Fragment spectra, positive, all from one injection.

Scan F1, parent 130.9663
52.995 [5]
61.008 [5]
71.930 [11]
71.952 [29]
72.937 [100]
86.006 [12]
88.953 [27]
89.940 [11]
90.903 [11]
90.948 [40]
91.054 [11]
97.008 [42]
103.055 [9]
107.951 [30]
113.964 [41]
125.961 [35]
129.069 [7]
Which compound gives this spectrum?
Likely inorganic or metal-containing ion. Estimated probability 0.80. RT 4.0 min.

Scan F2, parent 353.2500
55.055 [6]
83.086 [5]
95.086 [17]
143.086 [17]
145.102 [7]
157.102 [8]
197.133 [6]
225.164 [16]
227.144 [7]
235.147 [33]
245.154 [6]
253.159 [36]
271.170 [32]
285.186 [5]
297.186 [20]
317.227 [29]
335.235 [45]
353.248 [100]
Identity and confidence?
Losses from the precursor: C5H8 to 285.186. Fragments with one fitting formula: 145.102 C11H13+, 143.086 C11H11+, 95.086 C7H11+, 83.086 C6H11+. No confident formula. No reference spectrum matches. RT 4.6 min.

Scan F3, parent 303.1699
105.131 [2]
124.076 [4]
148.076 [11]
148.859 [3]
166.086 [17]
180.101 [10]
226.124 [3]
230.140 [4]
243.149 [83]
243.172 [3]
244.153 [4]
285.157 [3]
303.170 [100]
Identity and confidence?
[M+H]+ of C17H22N2O3; a weak lead is CCC1=C(C)C(=O)NC1=Cc1[nH]c(C)c(CCC(=O)O)c1C or something close to it. Estimated probability 0.52. RT 4.5 min.
Possible structures for C17H22N2O3 [M+H]+ (probability): CCC1=C(C)C(=O)NC1=Cc1[nH]c(C)c(CCC(=O)O)c1C, p=29% | CCC1=C(CC)C(=Cc2[nH]cc(CCC(=O)O)c2C)NC1=O, p=5% | CCC1=C(C)C(=O)NC1=Cc1cc(C)c(CCCC(=O)O)[nH]1, p=4% | other, p=62%
Fragment ions: 124.076: C7H10NO+ (loss of C10H13NO2) | 148.076: C9H10NO+ (loss of C8H13NO2) | 166.086: C9H12NO2+ (loss of C8H11NO) | 180.101: C10H14NO2+ (loss of C7H9NO) | 243.149: C15H19N2O+ (loss of C2H4O2) | 303.170: C17H23N2O3+ (precursor)

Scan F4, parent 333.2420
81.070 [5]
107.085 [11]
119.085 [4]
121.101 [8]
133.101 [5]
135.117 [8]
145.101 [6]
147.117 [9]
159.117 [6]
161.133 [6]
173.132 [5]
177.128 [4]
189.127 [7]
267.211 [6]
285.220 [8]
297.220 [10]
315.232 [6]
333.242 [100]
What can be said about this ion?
[M+H]+ of C21H32O3; a weak lead is Alfaxalone, CC(=O)C1CCC2C3CCC4CC(O)CCC4(C)C3C(=O)CC12C or something close to it. Estimated probability 0.63. RT 4.0 min.
Possible structures for C21H32O3 [M+H]+ (probability): Alfaxalone, CC(=O)C1CCC2C3CCC4CC(O)CCC4(C)C3C(=O)CC12C, p=47% | CC(=O)C1CCC2C3CCC4CC(O)CCC4(C)C3C3OC3C12C, p=6% | other, p=47%
Fragment ions: 81.070: C6H9+ | 107.085: C8H11+ | 119.085: C9H11+ | 121.101: C9H13+ | 133.101: C10H13+ | 135.117: C10H15+ (loss of C11H18O3) | 145.101: C11H13+ (loss of C10H20O3) | 147.117: C11H15+ (loss of C10H18O3) | 159.117: C12H15+ (loss of C9H18O3) | 161.133: C12H17+ (loss of C9H16O3) | 173.132: C13H17+ (loss of C8H16O3) | 177.128: C12H17O+ (loss of C9H16O2) | 189.127: C13H17O+ (loss of C8H16O2) | 267.211: C20H27+ (loss of CH6O3) | 315.232: C21H31O2+ (loss of H2O) | 333.242: C21H33O3+ (precursor)

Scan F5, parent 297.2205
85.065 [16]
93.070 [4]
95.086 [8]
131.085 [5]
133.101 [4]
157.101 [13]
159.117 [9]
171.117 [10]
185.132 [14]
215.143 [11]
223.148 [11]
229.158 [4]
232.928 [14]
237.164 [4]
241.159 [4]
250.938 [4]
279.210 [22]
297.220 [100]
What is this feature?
Ion formula C21H29O+; adduct and structure open. Class: Steroids and steroid derivatives. Possibly formed in the source. Estimated probability 0.96. RT 4.0 min.
Fragment ions: 85.065: C5H9O+ | 93.070: C7H9+ | 95.086: C7H11+ | 131.085: C10H11+ (loss of C11H18O) | 133.101: C10H13+ (loss of C11H16O) | 157.101: C12H13+ (loss of C9H16O) | 159.117: C12H15+ (loss of C9H14O) | 171.117: C13H15+ (loss of C8H14O) | 185.132: C14H17+ (loss of C7H12O) | 215.143: C15H19O+ (loss of C6H10) | 223.148: C17H19+ (loss of C4H10O) | 229.158: C16H21O+ (loss of C5H8) | 237.164: C18H21+ (loss of C3H8O) | 241.159: C17H21O+ (loss of C4H8) | 297.220: C21H29O+ (precursor)

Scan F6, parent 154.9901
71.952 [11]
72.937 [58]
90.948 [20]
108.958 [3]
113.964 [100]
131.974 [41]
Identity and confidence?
Likely inorganic or metal-containing ion. Estimated probability 0.80. RT 4.3 min.

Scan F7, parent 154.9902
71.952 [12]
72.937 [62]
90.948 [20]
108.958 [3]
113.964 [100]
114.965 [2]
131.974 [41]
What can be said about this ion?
Likely inorganic or metal-containing ion. Estimated probability 0.80. RT 4.7 min.

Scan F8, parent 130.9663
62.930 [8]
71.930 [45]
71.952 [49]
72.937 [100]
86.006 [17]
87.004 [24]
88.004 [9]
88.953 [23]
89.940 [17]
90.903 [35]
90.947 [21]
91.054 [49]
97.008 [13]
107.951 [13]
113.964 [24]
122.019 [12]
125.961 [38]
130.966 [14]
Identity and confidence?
Likely inorganic or metal-containing ion. Estimated probability 0.80. RT 4.5 min.

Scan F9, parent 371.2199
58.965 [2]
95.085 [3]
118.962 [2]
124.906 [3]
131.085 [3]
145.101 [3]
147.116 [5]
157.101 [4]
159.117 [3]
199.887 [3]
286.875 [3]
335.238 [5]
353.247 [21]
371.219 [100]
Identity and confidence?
Fragments with one fitting formula: 159.117 C12H15+, 157.101 C12H13+, 147.116 C11H15+, 145.101 C11H13+. No confident formula. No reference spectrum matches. RT 4.2 min.

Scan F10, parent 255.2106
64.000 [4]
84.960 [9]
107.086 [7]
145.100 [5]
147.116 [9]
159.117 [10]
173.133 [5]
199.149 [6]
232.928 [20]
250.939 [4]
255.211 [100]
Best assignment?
Ion formula C19H27+; adduct and structure open. Estimated probability 0.96. RT 4.5 min.
Possible structures (probability): Androsterone, CC12CCC3C(CCC4CC(O)CCC43C)C1CCC2=O as [M+H-2H2O]+, p=27% | CC12C=CCC1C1C(O)CC3CC(O)CCC3(C)C1CC2 as [M+H-2H2O]+, p=16% | CC12CCCCC1=CC=C1C2=CCC2(C)CCCC12 as [M+H]+, p=4% | Cetadiol, CC12CCC3C(CC=C4CC(O)CCC43C)C1CC(O)C2 as [M+H-2H2O]+, p=3% | other, p=50%
Fragment ions: 107.086: C8H11+ (loss of C11H16) | 145.100: C11H13+ (loss of C8H14) | 147.116: C11H15+ (loss of C8H12) | 159.117: C12H15+ (loss of C7H12) | 173.133: C13H17+ (loss of C6H10) | 199.149: C15H19+ (loss of C4H8) | 255.211: C19H27+ (precursor)

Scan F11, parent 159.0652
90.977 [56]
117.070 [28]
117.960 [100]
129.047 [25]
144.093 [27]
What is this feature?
Likely inorganic or metal-containing ion. This scan alone may not settle the call. Estimated probability 0.78. RT 4.4 min.

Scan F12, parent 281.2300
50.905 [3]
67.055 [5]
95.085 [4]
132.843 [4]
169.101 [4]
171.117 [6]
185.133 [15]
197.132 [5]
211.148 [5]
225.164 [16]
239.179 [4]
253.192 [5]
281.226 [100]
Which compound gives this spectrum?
Fragments with one fitting formula: 95.085 C7H11+, 67.055 C5H7+. No confident formula. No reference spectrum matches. RT 4.9 min.

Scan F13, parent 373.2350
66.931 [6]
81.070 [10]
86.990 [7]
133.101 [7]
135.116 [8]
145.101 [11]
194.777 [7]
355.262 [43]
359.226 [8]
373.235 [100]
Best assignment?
Fragments with one fitting formula: 145.101 C11H13+, 133.101 C10H13+, 81.070 C6H9+. No confident formula. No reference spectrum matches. RT 4.8 min.

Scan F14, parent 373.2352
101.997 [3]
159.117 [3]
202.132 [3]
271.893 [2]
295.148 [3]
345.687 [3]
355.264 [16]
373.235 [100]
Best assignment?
Best ion formula, uncertain: C21H34NaO4+. This scan alone may not settle the call. RT 4.1 min.

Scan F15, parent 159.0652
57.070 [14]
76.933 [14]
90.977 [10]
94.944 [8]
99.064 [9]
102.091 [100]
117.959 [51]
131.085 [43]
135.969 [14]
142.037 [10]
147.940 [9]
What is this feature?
Likely inorganic or metal-containing ion. This scan alone may not settle the call. Estimated probability 0.78. RT 4.7 min.

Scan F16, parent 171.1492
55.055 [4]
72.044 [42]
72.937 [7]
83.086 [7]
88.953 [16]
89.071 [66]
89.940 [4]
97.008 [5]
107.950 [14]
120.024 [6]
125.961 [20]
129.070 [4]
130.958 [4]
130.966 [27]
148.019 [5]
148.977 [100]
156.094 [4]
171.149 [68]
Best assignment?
Best ion formula, uncertain: C9H19N2O+. RT 4.4 min.

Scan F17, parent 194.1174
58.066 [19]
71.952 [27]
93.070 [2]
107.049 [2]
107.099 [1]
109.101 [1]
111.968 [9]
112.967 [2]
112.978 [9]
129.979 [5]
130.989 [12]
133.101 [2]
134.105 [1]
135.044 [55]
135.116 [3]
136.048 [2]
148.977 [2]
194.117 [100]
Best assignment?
C11H16NO2+; most likely C11H16NO2 as [M]+. No structure assigned. Estimated probability 0.81. RT 4.9 min.
Possible structures for C11H16NO2 [M]+ (probability): (4-carboxyphenyl)methyl-trimethylazanium, C[N+](C)(C)Cc1ccc(C(=O)O)cc1, p=48% | (3-carboxyphenyl)methyl-trimethylazanium, C[N+](C)(C)Cc1cccc(C(=O)O)c1, p=3% | other, p=49%
Fragment ions: 58.066: C3H8N+ (loss of C8H8O2) | 107.049: C7H7O+ (loss of C4H9NO) | 135.044: C8H7O2+ (loss of C3H9N) | 135.116: C10H15+ (loss of CHNO2) | 194.117: C11H16NO2+ (precursor)

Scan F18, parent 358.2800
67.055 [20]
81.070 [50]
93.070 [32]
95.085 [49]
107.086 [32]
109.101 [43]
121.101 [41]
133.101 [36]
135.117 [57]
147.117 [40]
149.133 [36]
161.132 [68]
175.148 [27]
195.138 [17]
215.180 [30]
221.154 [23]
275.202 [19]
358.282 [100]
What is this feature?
Fragments with one fitting formula: 149.133 C11H17+, 147.117 C11H15+, 135.117 C10H15+, 133.101 C10H13+, 121.101 C9H13+, 109.101 C8H13+, 107.086 C8H11+, 95.085 C7H11+, 93.070 C7H9+, 81.070 C6H9+, 67.055 C5H7+. No confident formula. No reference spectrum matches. RT 5.0 min.

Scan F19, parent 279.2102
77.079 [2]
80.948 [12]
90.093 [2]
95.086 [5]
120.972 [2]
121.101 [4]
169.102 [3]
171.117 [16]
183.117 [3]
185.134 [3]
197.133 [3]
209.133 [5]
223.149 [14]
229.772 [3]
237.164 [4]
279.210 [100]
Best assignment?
Best ion formula, uncertain: C21H27+. Estimated probability 0.64. RT 4.0 min.
Fragment ions: 95.086: C7H11+ (loss of C14H16) | 121.101: C9H13+ (loss of C12H14) | 169.102: C13H13+ (loss of C8H14) | 171.117: C13H15+ (loss of C8H12) | 183.117: C14H15+ (loss of C7H12) | 197.133: C15H17+ (loss of C6H10) | 209.133: C16H17+ (loss of C5H10) | 223.149: C17H19+ (loss of C4H8) | 237.164: C18H21+ (loss of C3H6) | 279.210: C21H27+ (precursor)

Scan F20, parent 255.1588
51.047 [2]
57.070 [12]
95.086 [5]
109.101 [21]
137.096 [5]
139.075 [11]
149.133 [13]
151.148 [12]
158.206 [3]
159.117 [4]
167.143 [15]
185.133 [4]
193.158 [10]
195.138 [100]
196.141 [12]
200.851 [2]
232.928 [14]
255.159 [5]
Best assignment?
C14H23O4+; most likely C14H22O4 as [M+H]+. No structure assigned. Estimated probability 0.88. RT 4.8 min.
Fragment ions: 57.070: C4H9+ (loss of C10H14O4) | 95.086: C7H11+ (loss of C7H12O4) | 109.101: C8H13+ (loss of C6H10O4) | 137.096: C9H13O+ (loss of C5H10O3) | 139.075: C8H11O2+ (loss of C6H12O2) | 149.133: C11H17+ (loss of C3H6O4) | 151.148: C11H19+ (loss of C3H4O4) | 167.143: C11H19O+ (loss of C3H4O3) | 193.158: C13H21O+ (loss of CH2O3) | 195.138: C12H19O2+ (loss of C2H4O2) | 255.159: C14H23O4+ (precursor)

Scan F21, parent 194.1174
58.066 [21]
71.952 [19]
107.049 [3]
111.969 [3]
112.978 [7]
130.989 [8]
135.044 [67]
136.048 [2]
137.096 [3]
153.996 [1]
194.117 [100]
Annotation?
C11H16NO2+; most likely C11H16NO2 as [M]+. No structure assigned. Estimated probability 0.81. RT 4.0 min.
Possible structures for C11H16NO2 [M]+ (probability): (4-carboxyphenyl)methyl-trimethylazanium, C[N+](C)(C)Cc1ccc(C(=O)O)cc1, p=48% | (3-carboxyphenyl)methyl-trimethylazanium, C[N+](C)(C)Cc1cccc(C(=O)O)c1, p=3% | other, p=49%
Fragment ions: 58.066: C3H8N+ (loss of C8H8O2) | 135.044: C8H7O2+ (loss of C3H9N) | 137.096: C9H13O+ (loss of C2H3NO) | 194.117: C11H16NO2+ (precursor)

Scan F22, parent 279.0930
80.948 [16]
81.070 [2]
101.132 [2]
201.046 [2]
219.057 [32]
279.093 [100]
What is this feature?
Best ion formula, uncertain: C18H16OP+. RT 4.8 min.

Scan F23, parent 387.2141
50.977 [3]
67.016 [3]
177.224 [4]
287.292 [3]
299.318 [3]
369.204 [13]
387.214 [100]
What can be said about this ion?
Best ion formula, uncertain: C21H32NaO5+. Estimated probability 0.85. RT 4.4 min.
Fragment ions: 67.016: C2H4NaO+ | 369.204: C21H30NaO4+ (loss of H2O) | 387.214: C21H32NaO5+ (precursor)

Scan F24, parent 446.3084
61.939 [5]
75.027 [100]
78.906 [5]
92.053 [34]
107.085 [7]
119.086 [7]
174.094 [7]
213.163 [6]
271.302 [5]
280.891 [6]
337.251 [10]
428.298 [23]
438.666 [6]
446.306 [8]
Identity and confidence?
Best ion formula, uncertain: C27H44NO2S+. Estimated probability 0.51. RT 4.6 min.
Possible structures for C27H45NO3S [M+H-H2O]+ (probability): CSCCNC(=O)CCC(C)C1CCC2C3C(=O)CC4CC(O)CCC4(C)C3CCC12C (in silico), p=14% | other, p=86%
Fragment ions: 75.027: C3H7S+ | 92.053: C3H10NS+ | 107.085: C8H11+ | 119.086: C9H11+ | 213.163: C16H21+ | 428.298: C27H42NOS+ (loss of H2O) | 446.306: C27H44NO2S+ (precursor)

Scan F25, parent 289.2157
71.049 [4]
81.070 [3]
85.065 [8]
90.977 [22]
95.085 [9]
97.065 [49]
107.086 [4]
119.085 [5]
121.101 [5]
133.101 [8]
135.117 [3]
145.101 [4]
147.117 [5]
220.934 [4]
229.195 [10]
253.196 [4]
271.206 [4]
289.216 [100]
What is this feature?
C19H29O2+; most likely C19H28O2 as [M+H]+. No structure assigned. Estimated probability 0.81. RT 4.1 min.
Possible structures for C19H28O2 [M+H]+ (probability): CC(=O)C1(C)CCC2C(CCC3=CC(=O)CCC32C)C1C, p=11% | 17beta-hydroxy-5-androsten-3-one, CC12CCC(=O)CC1=CCC1C2CCC2(C)C(O)CCC12, p=7% | Benorterone, CC12CCC(=O)C=C1CC1C2CCC2(C)C1CCC2(C)O, p=4% | other, p=78%
Fragment ions: 71.049: C4H7O+ | 81.070: C6H9+ | 85.065: C5H9O+ | 95.085: C7H11+ (loss of C12H18O2) | 97.065: C6H9O+ (loss of C13H20O) | 107.086: C8H11+ (loss of C11H18O2) | 119.085: C9H11+ (loss of C10H18O2) | 121.101: C9H13+ (loss of C10H16O2) | 133.101: C10H13+ (loss of C9H16O2) | 135.117: C10H15+ (loss of C9H14O2) | 145.101: C11H13+ (loss of C8H16O2) | 147.117: C11H15+ (loss of C8H14O2) | 229.195: C17H25+ (loss of C2H4O2) | 253.196: C19H25+ (loss of 2 H2O) | 271.206: C19H27O+ (loss of H2O) | 289.216: C19H29O2+ (precursor)

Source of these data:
Sample origin: Rattus norvegicus
Mass spectrometer: Q Exactive
Material: cecum
Method: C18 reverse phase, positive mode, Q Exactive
Setting: site MI
Extract: 50% MeOH
Project: CMI - SEED - Cecum Metabolomics
Tags: rat, cecum, SEED, CMI
